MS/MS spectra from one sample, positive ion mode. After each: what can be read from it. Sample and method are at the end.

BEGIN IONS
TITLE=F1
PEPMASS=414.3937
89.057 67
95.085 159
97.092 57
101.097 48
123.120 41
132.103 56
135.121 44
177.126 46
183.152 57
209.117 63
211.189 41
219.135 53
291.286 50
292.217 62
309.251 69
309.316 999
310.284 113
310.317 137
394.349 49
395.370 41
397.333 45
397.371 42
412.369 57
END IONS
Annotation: Best ion formula, uncertain: C25H52NO3+. Eluted at 535 s.
Peak formulas, by exact mass: 397.371: C25H49O3+; 309.316: C21H41O+; 177.126: C12H17O+; 132.103: C6H14NO2+; 101.097: C6H13O+; 95.085: C7H11+

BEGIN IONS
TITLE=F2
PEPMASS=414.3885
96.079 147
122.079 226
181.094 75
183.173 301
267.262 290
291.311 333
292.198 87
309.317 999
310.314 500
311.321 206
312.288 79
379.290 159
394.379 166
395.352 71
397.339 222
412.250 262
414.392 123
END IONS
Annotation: Best ion formula, uncertain: C25H52NO3+. A better scan would help confirm this. Eluted at 536 s.

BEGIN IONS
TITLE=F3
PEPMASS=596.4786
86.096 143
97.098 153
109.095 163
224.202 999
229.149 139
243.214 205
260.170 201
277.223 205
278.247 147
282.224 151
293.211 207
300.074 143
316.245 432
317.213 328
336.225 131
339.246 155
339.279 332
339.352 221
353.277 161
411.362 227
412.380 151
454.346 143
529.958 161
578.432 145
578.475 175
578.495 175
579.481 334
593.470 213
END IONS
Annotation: Losses from the precursor: H2O to 578.475. By mass alone: 86.096 C5H12N+. Eluted at 541 s.

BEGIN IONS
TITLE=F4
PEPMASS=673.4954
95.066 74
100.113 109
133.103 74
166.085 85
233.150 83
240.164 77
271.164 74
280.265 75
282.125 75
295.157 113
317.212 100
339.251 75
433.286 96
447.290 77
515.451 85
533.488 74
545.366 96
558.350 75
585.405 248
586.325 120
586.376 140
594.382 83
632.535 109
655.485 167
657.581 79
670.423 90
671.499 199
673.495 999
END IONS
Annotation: Losses from the precursor: H2O to 655.485. By mass alone: 100.113 C6H14N+. Eluted at 551 s.

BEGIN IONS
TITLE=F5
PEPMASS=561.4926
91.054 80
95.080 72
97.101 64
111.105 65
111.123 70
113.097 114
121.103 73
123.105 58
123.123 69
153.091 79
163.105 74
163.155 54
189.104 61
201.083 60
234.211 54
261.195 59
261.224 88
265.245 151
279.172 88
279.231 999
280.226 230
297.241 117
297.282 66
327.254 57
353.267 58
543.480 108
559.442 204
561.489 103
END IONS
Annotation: Losses from the precursor: H2O to 543.480. By mass alone: 163.155 C6H19N4O+, 97.101 C7H13+. Eluted at 552 s.

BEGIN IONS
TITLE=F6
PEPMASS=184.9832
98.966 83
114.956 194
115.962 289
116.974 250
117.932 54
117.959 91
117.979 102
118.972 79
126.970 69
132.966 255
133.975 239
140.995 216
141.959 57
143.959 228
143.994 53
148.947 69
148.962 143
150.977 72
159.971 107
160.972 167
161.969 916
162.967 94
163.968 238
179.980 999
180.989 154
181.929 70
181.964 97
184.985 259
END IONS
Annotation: Reads as inorganic or metal-containing ion. Eluted at 597 s.

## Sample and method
Organism or sample type: Homo sapiens
Mass spectrometer: maXis
Study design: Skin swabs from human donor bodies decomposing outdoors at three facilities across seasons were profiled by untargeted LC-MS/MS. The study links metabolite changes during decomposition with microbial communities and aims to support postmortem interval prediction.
Sample metadata: treatment: decomposition of donor body outdoors; material: skin swab; extract: 80% methanol; method: reverse phase C18, positive ESI, maXis II; clinical group: deceased
Study: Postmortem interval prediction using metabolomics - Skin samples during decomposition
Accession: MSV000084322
